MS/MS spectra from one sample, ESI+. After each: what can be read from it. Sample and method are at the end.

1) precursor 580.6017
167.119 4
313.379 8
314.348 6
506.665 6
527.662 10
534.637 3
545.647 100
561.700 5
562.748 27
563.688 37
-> Tentative composition C38H78NO2+. Much of the strong signal is not assigned to this ion. Observed at 3843 s.

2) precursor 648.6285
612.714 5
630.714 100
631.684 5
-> Composition C42H82NO3+; not identified further. This scan alone may not settle the call. Much of the strong signal is not assigned to this ion. Observed at 3805 s.

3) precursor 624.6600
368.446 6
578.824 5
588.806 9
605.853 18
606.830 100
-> Likely inorganic or metal-containing ion. This scan alone may not settle the call. Observed at 3831 s.

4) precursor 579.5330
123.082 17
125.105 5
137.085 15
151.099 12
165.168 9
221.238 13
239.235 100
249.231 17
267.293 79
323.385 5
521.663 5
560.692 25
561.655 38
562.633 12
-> Composition C37H71O4+; not identified further. This scan alone may not settle the call. Observed at 3779 s.

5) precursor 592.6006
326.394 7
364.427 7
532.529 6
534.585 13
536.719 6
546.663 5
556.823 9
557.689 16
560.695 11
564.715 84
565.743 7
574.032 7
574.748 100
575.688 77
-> Composition C39H78NO2+; not identified further. This scan alone may not settle the call. Observed at 3848 s.

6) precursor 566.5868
267.254 100
267.856 6
281.282 7 C19H37O+
282.296 4
295.302 4
300.306 18
309.338 7
310.359 4
547.674 3
548.657 9
549.598 6
-> C37H76NO2+; most likely C37H75NO2 as [M+H]+. No structure assigned. This scan alone may not settle the call. Observed at 3810 s.

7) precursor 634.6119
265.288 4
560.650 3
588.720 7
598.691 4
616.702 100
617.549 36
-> Composition C41H80NO3+; not identified further. This scan alone may not settle the call. Much of the strong signal is not assigned to this ion. Observed at 3756 s.

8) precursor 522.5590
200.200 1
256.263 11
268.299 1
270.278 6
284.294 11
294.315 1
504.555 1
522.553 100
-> Ranked ion formulas (unconfirmed): C35H72NO+ 0.77. If right, neutral C35H71NO, [M+H]+. If C35H72NO+: main product ions: 294.315 C20H40N+, 284.294 C18H38NO+, 270.278 C17H36NO+, 268.299 C18H38N+, 256.263 C16H34NO+, 200.200 C12H26NO+. Observed at 3846 s.

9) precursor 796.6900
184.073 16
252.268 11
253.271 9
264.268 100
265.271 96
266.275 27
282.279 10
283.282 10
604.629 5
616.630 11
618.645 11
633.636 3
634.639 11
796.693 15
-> Mass differences fit C6H10O5 to 634.639, C6H12O6 to 616.630. Observed at 3794 s.

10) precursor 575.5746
95.085 69 C7H11+
97.101 30 C7H13+
109.101 100 C8H13+
111.117 24 C8H15+
113.059 78 C6H9O2+
123.080 26 C8H11O+
123.116 85 C9H15+
127.075 21 C7H11O2+
137.096 32 C9H13O+
137.132 58 C10H17+
151.111 21 C10H15O+
151.148 45 C11H19+
155.106 22 C9H15O2+
165.163 21 C12H21+
-> Tentative composition C39H75O2+. Observed at 3832 s.

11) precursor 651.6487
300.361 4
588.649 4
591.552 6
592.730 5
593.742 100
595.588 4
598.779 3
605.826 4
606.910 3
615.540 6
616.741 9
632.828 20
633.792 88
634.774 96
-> Likely inorganic or metal-containing ion. This scan alone may not settle the call. Observed at 3757 s.

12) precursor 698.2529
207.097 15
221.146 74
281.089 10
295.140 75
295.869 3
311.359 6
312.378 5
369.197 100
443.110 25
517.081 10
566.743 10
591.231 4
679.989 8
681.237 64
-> Likely siloxane background ion. This scan alone may not settle the call. Observed at 3794 s.

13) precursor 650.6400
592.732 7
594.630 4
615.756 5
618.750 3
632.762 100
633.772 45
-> Likely inorganic or metal-containing ion. Observed at 3815 s.

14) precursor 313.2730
95.085 11 C7H11+
97.101 4 C7H13+
103.075 2 C5H11O2+
109.101 8 C8H13+
111.116 1 C8H15+
117.091 1 C6H13O2+ (C13H24O lost)
123.117 5 C9H15+ (C10H22O3 lost)
125.132 1 C9H17+ (C10H20O3 lost)
137.132 2 C10H17+ (C9H20O3 lost)
151.147 1 C11H19+ (C8H18O3 lost)
221.225 1 C16H29+ (C3H8O3 lost)
239.236 5 C16H31O+ (C3H6O2 lost)
257.246 12 C16H33O2+ (C3H4O lost)
313.273 100 C19H37O3+ (precursor)
-> Probably MG 16:0, C19H38O4, as [M+H-H2O]+. Observed at 3784 s.

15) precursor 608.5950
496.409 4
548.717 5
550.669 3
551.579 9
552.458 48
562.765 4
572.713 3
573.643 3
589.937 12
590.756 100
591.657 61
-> Tentative composition C39H78NO3+. This scan alone may not settle the call. Observed at 3766 s.

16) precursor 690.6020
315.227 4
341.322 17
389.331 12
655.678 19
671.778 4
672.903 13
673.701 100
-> Composition C43H80NO5+; not identified further. This scan alone may not settle the call. Much of the strong signal is not assigned to this ion. Observed at 3787 s.

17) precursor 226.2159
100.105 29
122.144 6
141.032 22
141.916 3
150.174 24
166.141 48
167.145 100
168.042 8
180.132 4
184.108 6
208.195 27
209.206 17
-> Tentative composition C14H28NO+. This scan alone may not settle the call. Much of the strong signal is not assigned to this ion. Observed at 3851 s.

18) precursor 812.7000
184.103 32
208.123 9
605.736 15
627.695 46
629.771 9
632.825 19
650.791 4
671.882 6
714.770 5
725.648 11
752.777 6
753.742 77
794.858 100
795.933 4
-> Tentative composition C48H94NO8+. This scan alone may not settle the call. Much of the strong signal is not assigned to this ion. Observed at 3787 s.

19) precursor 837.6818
146.981 13 C2H5NaO4P+
184.073 6
654.613 100
778.605 45 C44H86NNaO6P+ (C3H9N lost)
837.682 7 C47H95N2NaO6P+ (precursor)
-> Probably SM 42:1;O2, C47H95N2O6P, as [M+Na]+. Observed at 3819 s.

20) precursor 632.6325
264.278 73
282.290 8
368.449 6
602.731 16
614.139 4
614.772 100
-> Composition C42H82NO2+; not identified further. This scan alone may not settle the call. Much of the strong signal is not assigned to this ion. Observed at 3791 s.

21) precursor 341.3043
95.085 11 C7H11+
97.101 6 C7H13+
103.075 2 C5H11O2+
109.101 8 C8H13+
111.117 3 C8H15+
117.091 1 C6H13O2+
123.117 5 C9H15+
137.132 2 C10H17+
151.148 1 C11H19+ (C10H22O3 lost)
249.257 1 C18H33+ (C3H8O3 lost)
267.268 3 C18H35O+ (C3H6O2 lost)
285.278 11 C18H37O2+ (C3H4O lost)
324.986 4
341.304 100 C21H41O3+ (precursor)
-> Probably MG 18:0, C21H42O4, as [M+H-H2O]+. Observed at 3785 s.

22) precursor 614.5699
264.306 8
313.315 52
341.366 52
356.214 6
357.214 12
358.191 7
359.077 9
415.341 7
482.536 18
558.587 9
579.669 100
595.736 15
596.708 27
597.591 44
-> Tentative composition C37H76NO5+. This scan alone may not settle the call. Much of the strong signal is not assigned to this ion. Observed at 3778 s.

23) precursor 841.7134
184.012 100
184.785 3
656.701 7 C46H90N+ (C3H8NO6P lost)
700.810 4
781.783 7
782.761 11
794.574 3
823.882 40
-> Probably SM 44:2;O2, C49H97N2O6P, as [M+H]+. This scan alone may not settle the call. Observed at 3817 s.

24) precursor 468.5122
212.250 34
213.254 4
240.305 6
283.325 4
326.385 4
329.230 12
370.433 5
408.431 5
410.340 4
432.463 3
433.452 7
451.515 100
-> Tentative composition C31H66NO+. This scan alone may not settle the call. Observed at 3766 s.

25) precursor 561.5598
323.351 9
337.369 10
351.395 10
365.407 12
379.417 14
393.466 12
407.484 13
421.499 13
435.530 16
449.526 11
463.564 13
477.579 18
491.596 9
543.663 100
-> Tentative composition C38H73O2+. This scan alone may not settle the call. Much of the strong signal is not assigned to this ion. Observed at 3788 s.

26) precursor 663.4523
95.085 4
439.202 13 C26H32O4P+
495.264 100 C30H40O4P+ (C12H24 lost)
551.327 71 C34H48O4P+ (C8H16 lost)
607.389 25 C38H56O4P+ (C4H8 lost)
663.459 3 C42H64O4P+ (precursor)
-> Likely Tris(2,4-di-tert-butylphenyl)phosphate, CC(C)(C)c1ccc(OP(=O)(Oc2ccc(C(C)(C)C)cc2C(C)(C)C)Oc2ccc(C(C)(C)C)cc2C(C)(C)C)c(C(C)(C)C)c1 or a close isomer (C42H63O4P, [M+H]+). Observed at 3831 s.
Chance of each structure for C42H63O4P [M+H]+: Tris(2,4-di-tert-butylphenyl)phosphate, CC(C)(C)c1ccc(OP(=O)(Oc2ccc(C(C)(C)C)cc2C(C)(C)C)Oc2ccc(C(C)(C)C)cc2C(C)(C)C)c(C(C)(C)C)c1, p=40%; tris(3,5-ditert-butylphenyl) phosphate, CC(C)(C)c1cc(OP(=O)(Oc2cc(C(C)(C)C)cc(C(C)(C)C)c2)Oc2cc(C(C)(C)C)cc(C(C)(C)C)c2)cc(C(C)(C)C)c1, p=4%; something else, p=56%

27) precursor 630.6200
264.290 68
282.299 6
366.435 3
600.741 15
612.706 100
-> Composition C42H80NO2+; not identified further. This scan alone may not settle the call. Much of the strong signal is not assigned to this ion. Observed at 3804 s.

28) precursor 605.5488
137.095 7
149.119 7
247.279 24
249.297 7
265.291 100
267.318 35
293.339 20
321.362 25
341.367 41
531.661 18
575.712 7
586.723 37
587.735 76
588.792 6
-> Tentative composition C39H73O4+. This scan alone may not settle the call. Observed at 3795 s.

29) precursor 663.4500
439.202 5 C26H32O4P+
495.264 75 C30H40O4P+ (C12H24 lost)
551.327 100 C34H48O4P+ (C8H16 lost)
607.389 53 C38H56O4P+ (C4H8 lost)
663.452 11 C42H64O4P+ (precursor)
-> Likely Tris(2,4-di-tert-butylphenyl)phosphate, CC(C)(C)c1ccc(OP(=O)(Oc2ccc(C(C)(C)C)cc2C(C)(C)C)Oc2ccc(C(C)(C)C)cc2C(C)(C)C)c(C(C)(C)C)c1 or a close isomer (C42H63O4P, [M+H]+). Observed at 3748 s.
Chance of each structure for C42H63O4P [M+H]+: Tris(2,4-di-tert-butylphenyl)phosphate, CC(C)(C)c1ccc(OP(=O)(Oc2ccc(C(C)(C)C)cc2C(C)(C)C)Oc2ccc(C(C)(C)C)cc2C(C)(C)C)c(C(C)(C)C)c1, p=40%; tris(3,5-ditert-butylphenyl) phosphate, CC(C)(C)c1cc(OP(=O)(Oc2cc(C(C)(C)C)cc(C(C)(C)C)c2)Oc2cc(C(C)(C)C)cc(C(C)(C)C)c2)cc(C(C)(C)C)c1, p=4%; something else, p=56%

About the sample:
Sample origin: Homo sapiens
Instrument: LTQ Orbitrap Velos
Sample metadata: treatment: icMERS-CoV infection; method: lipidomics LC-MS/MS, HSST3 column, positive mode; material: primary lung fibroblasts; time: 36 h
Dataset: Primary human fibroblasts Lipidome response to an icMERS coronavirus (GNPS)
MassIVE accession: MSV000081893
